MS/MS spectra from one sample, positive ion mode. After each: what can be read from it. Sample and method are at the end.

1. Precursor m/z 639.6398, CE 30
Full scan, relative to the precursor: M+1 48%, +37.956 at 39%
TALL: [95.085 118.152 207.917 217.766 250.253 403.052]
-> A weak lead: Cer 40:1;O2, C40H79NO3, [M+NH4]+. Much of the strong signal is not assigned to this ion. Observed at 17.2 min.

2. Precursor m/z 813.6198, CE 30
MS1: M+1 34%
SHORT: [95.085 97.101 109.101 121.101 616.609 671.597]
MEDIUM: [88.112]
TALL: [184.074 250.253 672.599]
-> Ion formula C46H87NO8P+; adduct and structure open. Class: Glycerophospholipids. The selected precursor is its M+1 isotope peak. Observed at 17.2 min.

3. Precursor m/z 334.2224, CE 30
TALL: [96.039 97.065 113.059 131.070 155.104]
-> Tentative composition C16H32NO6+. The spectrum may be mixed. Observed at 17.2 min.
Fragment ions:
- 131.070 C6H11O3+
- 113.059 C6H9O2+
- 97.065 C6H9O+

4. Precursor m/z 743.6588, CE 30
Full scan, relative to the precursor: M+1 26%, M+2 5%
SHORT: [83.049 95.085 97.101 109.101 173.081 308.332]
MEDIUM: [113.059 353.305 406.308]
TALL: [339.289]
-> Small ions: 173.081 C8H13O4+, 113.059 C6H9O2+, 109.101 C8H13+, 97.101 C7H13+, 95.085 C7H11+, 83.049 C5H7O+. Formula candidates: C45H91O5S+ (score 0.09, explains 93%). Observed at 17.2 min.

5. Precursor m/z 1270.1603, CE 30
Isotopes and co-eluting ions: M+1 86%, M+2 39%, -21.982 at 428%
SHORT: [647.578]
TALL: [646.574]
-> Ion formula C78H154N2NaO8+; adduct and structure open. This ion alone may not settle the call. Much of the strong signal is not assigned to this ion. Observed at 17.2 min.

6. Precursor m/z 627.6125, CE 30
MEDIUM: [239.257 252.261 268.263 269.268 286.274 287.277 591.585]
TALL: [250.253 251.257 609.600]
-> Neutral losses: H2O to 609.600. The spectrum may be mixed. Observed at 17.2 min.

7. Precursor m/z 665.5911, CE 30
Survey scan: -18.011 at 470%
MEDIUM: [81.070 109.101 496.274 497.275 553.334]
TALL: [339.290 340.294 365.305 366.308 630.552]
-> Tentative composition C41H78NO5+. The selected precursor is its M+1 isotope peak. Observed at 17.2 min.

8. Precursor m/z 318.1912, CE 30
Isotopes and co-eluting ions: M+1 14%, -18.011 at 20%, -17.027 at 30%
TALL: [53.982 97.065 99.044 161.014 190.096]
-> Tentative composition C15H28NO6+. A better scan would help confirm this. Observed at 17.2 min.
Fragment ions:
- 99.044 C5H7O2+
- 97.065 C6H9O+

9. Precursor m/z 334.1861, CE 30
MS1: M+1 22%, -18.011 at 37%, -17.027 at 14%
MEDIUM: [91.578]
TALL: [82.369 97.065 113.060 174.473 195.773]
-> Ion formula C15H28NO7+; adduct and structure open. A better scan would help confirm this. Much of the strong signal is not assigned to this ion. Observed at 17.2 min.

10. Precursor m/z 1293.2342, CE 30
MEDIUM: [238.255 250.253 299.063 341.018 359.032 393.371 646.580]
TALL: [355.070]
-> Reads as siloxane background ion. A better scan would help confirm this. Observed at 17.2 min.

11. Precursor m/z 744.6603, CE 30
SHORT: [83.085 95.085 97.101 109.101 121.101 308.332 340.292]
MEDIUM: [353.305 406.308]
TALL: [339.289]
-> Small ions: 121.101 C9H13+, 109.101 C8H13+, 97.101 C7H13+, 95.085 C7H11+, 83.085 C6H11+. The spectrum may be mixed. Observed at 17.2 min.

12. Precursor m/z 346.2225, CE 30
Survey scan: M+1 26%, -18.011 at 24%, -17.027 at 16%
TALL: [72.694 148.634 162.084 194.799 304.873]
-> Tentative composition C17H32NO6+. A better scan would help confirm this. Much of the strong signal is not assigned to this ion. Observed at 17.2 min.

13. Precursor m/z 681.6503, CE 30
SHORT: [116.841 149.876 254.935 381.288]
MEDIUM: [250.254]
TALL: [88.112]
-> A weak lead: Cer 42:2;O3, C42H81NO4, [M+NH4]+. The spectrum may be mixed. Observed at 17.2 min.
Fragment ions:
- 88.112 C5H14N+

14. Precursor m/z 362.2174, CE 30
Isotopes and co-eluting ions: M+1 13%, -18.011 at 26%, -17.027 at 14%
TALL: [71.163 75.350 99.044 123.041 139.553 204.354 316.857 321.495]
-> Tentative composition C17H32NO7+. A better scan would help confirm this. Much of the strong signal is not assigned to this ion. Observed at 17.3 min.

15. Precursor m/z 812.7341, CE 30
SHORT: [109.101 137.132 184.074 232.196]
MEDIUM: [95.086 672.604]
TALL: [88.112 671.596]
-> Small ions: 137.132 C10H17+, 109.101 C8H13+, 95.086 C7H11+, 88.112 C5H14N+. The spectrum may be mixed. Observed at 17.3 min.

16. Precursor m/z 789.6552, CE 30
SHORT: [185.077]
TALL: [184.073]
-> Likely the lipid PC O-37:1 (C45H90NO7P, [M+H]+). The selected precursor is its M+1 isotope peak. The spectrum may be mixed. Observed at 17.3 min.

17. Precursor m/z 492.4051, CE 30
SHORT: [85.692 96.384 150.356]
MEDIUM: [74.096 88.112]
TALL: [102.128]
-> Tentative composition C30H54NO4+. The spectrum may be mixed. Observed at 17.3 min.

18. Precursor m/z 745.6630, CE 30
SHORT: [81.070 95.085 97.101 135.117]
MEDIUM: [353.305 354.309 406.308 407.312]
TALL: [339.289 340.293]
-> Small ions: 135.117 C10H15+, 97.101 C7H13+, 95.085 C7H11+, 81.070 C6H9+. The spectrum may be mixed. Observed at 17.3 min.

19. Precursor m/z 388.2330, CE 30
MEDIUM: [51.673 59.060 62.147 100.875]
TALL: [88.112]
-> Tentative composition C19H34NO7+. This ion alone may not settle the call. The spectrum may be mixed. Observed at 17.3 min.
Fragment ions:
- 88.112 C5H14N+

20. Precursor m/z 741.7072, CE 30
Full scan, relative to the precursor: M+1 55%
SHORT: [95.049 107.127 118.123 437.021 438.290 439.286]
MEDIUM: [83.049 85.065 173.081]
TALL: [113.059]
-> Small ions: 173.081 C8H13O4+, 113.059 C6H9O2+, 95.049 C6H7O+, 85.065 C5H9O+, 83.049 C5H7O+. Observed at 17.3 min.

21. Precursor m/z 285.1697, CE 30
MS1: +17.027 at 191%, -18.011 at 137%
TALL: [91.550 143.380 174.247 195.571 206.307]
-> Tentative composition C15H25O5+. This ion alone may not settle the call. Much of the strong signal is not assigned to this ion. Observed at 17.3 min.

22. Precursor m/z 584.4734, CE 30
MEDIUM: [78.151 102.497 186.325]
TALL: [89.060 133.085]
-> Tentatively CCCCCCCCCCCCCCOCCOCCOCCOCCOCCOCCOCCOCCO or a related isomer (C30H62O9, [M+NH4]+). Class: Organooxygen compounds. A better scan would help confirm this. Observed at 17.3 min.
Fragment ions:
- 133.085 C6H13O3+
- 89.060 C4H9O2+
Possible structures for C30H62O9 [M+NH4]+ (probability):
- CCCCCCCCCCCCCCOCCOCCOCCOCCOCCOCCOCCOCCO: 0.55
- not listed: 0.45

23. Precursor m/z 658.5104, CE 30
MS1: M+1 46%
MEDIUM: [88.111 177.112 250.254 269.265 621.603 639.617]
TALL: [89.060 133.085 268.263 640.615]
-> Tentative composition C33H72NO11+. A better scan would help confirm this. Observed at 17.3 min.

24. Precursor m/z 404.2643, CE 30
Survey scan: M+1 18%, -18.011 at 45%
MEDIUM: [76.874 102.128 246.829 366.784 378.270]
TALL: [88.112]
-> Tentative composition C20H38NO7+. This ion alone may not settle the call. Observed at 17.3 min.
Fragment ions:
- 102.128 C6H16N+
- 88.112 C5H14N+

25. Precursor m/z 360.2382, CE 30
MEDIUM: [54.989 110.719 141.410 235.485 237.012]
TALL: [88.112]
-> Tentative composition C18H34NO6+. This ion alone may not settle the call. Much of the strong signal is not assigned to this ion. The spectrum may be mixed. Observed at 17.3 min.

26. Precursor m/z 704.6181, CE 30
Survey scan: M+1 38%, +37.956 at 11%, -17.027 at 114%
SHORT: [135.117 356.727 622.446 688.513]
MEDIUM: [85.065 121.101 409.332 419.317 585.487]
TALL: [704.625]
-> Small ions: 135.117 C10H15+, 121.101 C9H13+, 85.065 C5H9O+. Observed at 17.3 min.

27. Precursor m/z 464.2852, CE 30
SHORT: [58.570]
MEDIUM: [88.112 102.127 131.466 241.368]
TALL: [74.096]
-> Tentative composition C22H42NO9+. This ion alone may not settle the call. The spectrum may be mixed. Observed at 17.3 min.
Fragment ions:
- 102.127 C6H16N+
- 88.112 C5H14N+
- 74.096 C4H12N+

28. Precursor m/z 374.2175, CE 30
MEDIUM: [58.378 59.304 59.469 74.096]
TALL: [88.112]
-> Tentative composition C18H32NO7+. A better scan would help confirm this. The spectrum may be mixed. Observed at 17.3 min.
Fragment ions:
- 88.112 C5H14N+
- 74.096 C4H12N+

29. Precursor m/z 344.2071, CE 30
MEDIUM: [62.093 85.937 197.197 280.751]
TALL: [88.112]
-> Tentative composition C17H30NO6+. This ion alone may not settle the call. The spectrum may be mixed. Observed at 17.3 min.

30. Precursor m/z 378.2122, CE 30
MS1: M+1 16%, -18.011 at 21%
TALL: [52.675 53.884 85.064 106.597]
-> Ion formula C17H32NO8+; adduct and structure open. A better scan would help confirm this. Much of the strong signal is not assigned to this ion. Observed at 17.3 min.

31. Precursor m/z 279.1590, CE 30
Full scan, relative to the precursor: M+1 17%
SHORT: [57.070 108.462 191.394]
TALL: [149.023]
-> Likely formula C16H22O4 ([M+H]+, ion C16H23O4+). Class: Benzene and substituted derivatives. A better scan would help confirm this. Observed at 17.3 min.
Fragment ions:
- 149.023 C8H5O3+
- 57.070 C4H9+
Possible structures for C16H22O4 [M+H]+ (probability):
- Dibutyl phthalate, CCCCOC(=O)c1ccccc1C(=O)OCCCC: 0.29
- Diisobutyl phthalate, CC(C)COC(=O)c1ccccc1C(=O)OCC(C)C: 0.18
- Octyl hydrogen phthalate, CCCCCCCCOC(=O)c1ccccc1C(=O)O: 0.04
- 2-(2-methylheptoxycarbonyl)benzoic acid, CCCCCC(C)COC(=O)c1ccccc1C(=O)O: 0.03
- not listed: 0.46

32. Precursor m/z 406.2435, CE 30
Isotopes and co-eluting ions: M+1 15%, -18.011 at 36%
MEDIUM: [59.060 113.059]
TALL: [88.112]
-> Tentative composition C19H36NO8+. A better scan would help confirm this. Observed at 17.3 min.
Fragment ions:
- 113.059 C6H9O2+

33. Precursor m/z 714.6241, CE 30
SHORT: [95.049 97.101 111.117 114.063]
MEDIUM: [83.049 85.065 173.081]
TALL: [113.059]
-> Likely formula C42H80O7 ([M+NH4]+, ion C42H84NO7+). The spectrum may be mixed. Observed at 17.3 min.
Fragment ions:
- 173.081 C8H13O4+
- 113.059 C6H9O2+
- 111.117 C8H15+
- 97.101 C7H13+
- 95.049 C6H7O+
- 85.065 C5H9O+
- 83.049 C5H7O+

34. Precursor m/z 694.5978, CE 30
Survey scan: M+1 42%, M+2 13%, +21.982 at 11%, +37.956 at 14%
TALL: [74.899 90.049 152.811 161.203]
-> Tentative composition C42H80NO6+. This ion alone may not settle the call. Much of the strong signal is not assigned to this ion. Observed at 17.3 min.

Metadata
Organism: Caenorhabditis elegans
Mass spectrometer: Thermo Orbitrap ID-X Tribrid
Time: day 1 adult
Medium: NGM plates with OP50, 51 mM NaCl
Genotype: wild type
Method: positive mode lipidomics, C18
Material: whole worms (day 1 adults)
Sample: sample source: C.Elegans tissue
Title: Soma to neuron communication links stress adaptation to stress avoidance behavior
